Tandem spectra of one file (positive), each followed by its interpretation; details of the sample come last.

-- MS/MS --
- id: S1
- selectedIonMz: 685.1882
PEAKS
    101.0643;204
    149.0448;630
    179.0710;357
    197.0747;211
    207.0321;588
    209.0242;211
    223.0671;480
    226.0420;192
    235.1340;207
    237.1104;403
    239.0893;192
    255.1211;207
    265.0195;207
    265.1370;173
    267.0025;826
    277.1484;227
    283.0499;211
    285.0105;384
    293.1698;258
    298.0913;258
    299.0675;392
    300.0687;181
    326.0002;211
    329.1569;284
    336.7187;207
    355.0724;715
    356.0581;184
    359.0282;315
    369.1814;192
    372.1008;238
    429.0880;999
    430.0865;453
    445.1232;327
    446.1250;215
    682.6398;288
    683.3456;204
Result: Reads as siloxane background ion. This scan alone may not settle the call. Observed at 8.3 min.

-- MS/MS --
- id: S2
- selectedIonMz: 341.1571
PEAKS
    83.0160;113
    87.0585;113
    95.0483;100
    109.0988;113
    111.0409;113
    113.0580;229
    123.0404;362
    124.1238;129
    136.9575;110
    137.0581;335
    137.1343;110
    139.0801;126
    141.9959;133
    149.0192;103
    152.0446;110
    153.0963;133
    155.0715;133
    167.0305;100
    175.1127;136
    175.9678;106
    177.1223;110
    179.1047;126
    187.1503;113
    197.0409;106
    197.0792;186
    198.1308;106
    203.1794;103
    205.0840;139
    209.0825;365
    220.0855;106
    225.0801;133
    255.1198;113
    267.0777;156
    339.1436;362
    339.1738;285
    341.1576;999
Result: Losses from the precursor: C6H10O5 to 179.1047. By mass alone: 155.0715 C8H11O3+. Observed at 8.4 min.

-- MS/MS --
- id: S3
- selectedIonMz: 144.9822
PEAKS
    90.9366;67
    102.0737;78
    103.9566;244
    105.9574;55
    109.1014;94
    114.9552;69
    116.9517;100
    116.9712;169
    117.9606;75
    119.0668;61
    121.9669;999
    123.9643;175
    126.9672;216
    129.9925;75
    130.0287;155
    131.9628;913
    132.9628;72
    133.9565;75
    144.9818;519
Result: Reads as inorganic or metal-containing ion. Observed at 8.4 min.

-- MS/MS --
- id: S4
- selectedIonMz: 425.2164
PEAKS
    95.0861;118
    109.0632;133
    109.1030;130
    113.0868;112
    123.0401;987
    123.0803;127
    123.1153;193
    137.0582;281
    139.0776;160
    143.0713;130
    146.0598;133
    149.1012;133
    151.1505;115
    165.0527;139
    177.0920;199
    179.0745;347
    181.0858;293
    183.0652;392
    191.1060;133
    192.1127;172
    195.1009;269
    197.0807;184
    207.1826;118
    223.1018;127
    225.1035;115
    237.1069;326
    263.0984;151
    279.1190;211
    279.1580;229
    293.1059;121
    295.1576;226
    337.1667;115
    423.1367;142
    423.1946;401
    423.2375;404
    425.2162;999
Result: Ion formula probably C20H34NaO8+. This spectrum alone may not be enough to confirm it. Observed at 8.5 min.

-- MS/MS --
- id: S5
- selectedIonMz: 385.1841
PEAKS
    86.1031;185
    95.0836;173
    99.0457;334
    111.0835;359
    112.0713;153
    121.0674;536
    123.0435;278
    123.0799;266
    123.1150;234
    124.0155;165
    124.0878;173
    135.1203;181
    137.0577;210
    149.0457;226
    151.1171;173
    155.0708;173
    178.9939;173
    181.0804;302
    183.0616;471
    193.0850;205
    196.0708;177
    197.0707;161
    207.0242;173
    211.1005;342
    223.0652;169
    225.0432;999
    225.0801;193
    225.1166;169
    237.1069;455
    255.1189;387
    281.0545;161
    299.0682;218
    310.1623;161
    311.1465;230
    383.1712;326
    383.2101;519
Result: Ion formula probably C19H29O8+. This scan alone may not settle the call. Much of the strong signal is not assigned to this ion. Observed at 8.5 min.

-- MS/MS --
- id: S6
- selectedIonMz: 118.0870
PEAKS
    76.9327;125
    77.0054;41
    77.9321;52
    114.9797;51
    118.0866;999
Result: Ion formula probably C5H12NO2+. Observed at 8.5 min.

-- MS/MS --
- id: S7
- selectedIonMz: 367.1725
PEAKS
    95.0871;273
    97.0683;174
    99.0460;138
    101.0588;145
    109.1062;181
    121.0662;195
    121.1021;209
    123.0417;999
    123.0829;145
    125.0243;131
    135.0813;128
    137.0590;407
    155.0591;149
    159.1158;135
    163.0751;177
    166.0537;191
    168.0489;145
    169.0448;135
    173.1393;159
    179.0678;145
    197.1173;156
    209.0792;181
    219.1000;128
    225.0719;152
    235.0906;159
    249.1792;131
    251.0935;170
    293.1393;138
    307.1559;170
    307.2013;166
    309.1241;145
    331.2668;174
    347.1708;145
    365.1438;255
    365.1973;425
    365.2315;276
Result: Ion formula probably C17H28NaO7+. This spectrum alone may not be enough to confirm it. Observed at 8.5 min.

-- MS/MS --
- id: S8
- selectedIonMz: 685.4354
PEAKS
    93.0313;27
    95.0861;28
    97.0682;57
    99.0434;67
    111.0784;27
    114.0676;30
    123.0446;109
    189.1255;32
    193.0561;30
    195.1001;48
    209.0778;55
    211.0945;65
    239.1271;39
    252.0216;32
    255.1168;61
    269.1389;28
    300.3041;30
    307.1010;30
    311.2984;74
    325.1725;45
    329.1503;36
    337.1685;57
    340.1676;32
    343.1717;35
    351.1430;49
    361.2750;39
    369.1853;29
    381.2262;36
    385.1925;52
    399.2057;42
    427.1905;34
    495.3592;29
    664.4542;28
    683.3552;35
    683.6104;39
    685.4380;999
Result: The ion is C42H63NaO4P+. This ion alone may not settle the call. Observed at 8.5 min.

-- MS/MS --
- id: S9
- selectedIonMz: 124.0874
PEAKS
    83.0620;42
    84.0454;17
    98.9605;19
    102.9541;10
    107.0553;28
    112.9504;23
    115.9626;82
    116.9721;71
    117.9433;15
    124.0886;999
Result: The ion is C6H10N3+. This scan alone may not settle the call. Observed at 8.5 min.

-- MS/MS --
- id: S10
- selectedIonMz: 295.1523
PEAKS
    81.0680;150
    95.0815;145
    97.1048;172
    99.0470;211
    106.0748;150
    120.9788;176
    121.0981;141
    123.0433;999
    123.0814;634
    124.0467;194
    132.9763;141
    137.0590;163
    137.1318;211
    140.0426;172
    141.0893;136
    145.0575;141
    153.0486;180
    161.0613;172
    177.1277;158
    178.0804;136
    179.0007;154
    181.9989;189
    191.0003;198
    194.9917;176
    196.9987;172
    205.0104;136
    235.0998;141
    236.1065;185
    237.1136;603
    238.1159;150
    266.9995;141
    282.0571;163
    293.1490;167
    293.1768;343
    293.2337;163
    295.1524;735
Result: By mass alone: 123.0814 C8H11O+. Observed at 8.5 min.

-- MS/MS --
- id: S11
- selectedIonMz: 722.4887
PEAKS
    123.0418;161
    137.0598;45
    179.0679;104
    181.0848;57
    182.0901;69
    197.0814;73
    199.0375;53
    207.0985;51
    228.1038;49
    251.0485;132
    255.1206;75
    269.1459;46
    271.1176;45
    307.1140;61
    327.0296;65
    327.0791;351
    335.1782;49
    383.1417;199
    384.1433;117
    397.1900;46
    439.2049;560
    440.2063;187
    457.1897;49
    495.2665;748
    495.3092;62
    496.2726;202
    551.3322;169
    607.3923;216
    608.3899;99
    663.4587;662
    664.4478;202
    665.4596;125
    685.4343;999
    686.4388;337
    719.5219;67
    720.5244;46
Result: Ion formula probably C44H69NO5P+. Observed at 8.6 min.
Annotated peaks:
137.0598: C8H9O2+
228.1038: C14H14NO2+
307.1140: C23H15O+
439.2049: C26H32O4P+
495.2665: C30H40O4P+
551.3322: C34H48O4P+
607.3923: C38H56O4P+
608.3899: C37H55NO4P+
663.4587: C42H64O4P+ (loss of C2H5NO)
664.4478: C41H63NO4P+ (loss of C3H6O)
665.4596: C41H64NO4P+•

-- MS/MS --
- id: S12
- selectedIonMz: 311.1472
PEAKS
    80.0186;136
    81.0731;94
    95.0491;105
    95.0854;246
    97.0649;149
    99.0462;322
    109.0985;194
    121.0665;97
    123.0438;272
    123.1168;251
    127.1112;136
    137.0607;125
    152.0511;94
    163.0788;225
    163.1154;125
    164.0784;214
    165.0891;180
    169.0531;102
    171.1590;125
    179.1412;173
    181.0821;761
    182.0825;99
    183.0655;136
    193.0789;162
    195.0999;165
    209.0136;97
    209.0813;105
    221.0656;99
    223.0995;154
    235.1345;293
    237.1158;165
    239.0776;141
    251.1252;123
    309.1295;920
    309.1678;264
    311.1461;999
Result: Ion formula probably C14H24NaO6+. This scan alone may not settle the call. Observed at 8.6 min.

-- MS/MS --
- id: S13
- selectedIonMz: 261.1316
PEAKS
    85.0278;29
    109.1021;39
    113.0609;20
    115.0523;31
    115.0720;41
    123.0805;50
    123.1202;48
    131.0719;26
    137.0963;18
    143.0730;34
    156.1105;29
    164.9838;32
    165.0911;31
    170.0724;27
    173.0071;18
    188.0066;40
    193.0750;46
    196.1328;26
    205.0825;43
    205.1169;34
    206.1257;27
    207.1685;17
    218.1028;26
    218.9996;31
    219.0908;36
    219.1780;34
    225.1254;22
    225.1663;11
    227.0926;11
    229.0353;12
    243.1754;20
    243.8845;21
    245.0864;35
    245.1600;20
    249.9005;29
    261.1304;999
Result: Possibly a dimer of the ion at 131.0719. By mass alone: 109.1021 C8H13+, 85.0278 C4H5O2+. Observed at 8.7 min.

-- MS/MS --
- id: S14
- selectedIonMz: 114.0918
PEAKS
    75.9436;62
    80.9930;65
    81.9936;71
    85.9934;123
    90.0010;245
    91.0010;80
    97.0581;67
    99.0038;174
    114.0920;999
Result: Ion formula probably C6H12NO+. Observed at 8.7 min.

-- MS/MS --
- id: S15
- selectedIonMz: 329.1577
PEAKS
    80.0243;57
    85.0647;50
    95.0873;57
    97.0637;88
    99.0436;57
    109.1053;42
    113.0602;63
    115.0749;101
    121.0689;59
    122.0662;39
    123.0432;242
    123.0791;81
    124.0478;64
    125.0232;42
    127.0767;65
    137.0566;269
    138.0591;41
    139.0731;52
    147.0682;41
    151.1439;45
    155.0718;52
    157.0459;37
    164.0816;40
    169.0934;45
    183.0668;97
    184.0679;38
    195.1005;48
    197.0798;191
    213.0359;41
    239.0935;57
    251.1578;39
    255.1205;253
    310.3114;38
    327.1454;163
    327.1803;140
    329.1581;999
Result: Ion formula probably C14H26NaO7+. This ion alone may not settle the call. Observed at 8.9 min.

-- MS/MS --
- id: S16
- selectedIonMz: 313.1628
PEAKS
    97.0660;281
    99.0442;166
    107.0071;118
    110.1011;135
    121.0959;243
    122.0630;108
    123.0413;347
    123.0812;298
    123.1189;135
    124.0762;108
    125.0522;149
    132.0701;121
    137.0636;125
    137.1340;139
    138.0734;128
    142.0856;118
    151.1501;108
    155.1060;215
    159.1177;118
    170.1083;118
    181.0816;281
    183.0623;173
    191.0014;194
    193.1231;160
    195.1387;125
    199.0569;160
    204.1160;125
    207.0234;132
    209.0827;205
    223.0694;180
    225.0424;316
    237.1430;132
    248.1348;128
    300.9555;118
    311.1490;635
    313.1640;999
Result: By mass alone: 159.1177 C12H15+, 124.0762 C7H10NO+, 123.0812 C8H11O+, 97.0660 C6H9O+. Observed at 8.9 min.

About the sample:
Source: Eggerthella lenta
MS platform: maXis
Preparation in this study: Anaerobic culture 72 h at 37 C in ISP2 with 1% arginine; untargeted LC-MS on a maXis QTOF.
This injection: medium: ISP2 with 1% arginine; setting: anaerobic, 37 C; strain: AB8n2; method: maXis; time: 72 h
Data set: UCSF E lenta cultures of 30 isolates
